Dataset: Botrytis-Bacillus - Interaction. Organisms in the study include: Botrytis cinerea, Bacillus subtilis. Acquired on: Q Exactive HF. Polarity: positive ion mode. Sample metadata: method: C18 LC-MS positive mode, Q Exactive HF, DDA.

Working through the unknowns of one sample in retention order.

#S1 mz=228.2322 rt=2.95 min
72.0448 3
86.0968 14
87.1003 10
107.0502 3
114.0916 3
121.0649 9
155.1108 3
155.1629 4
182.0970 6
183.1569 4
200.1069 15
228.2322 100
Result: Composition C14H30NO+; not identified further. This scan alone may not settle the call.

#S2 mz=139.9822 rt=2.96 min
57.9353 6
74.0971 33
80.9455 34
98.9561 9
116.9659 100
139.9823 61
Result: Reads as inorganic or metal-containing ion.

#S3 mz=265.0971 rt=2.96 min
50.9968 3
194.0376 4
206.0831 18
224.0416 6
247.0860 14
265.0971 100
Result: Composition C16H13N2O2+; not identified further. This scan alone may not settle the call.
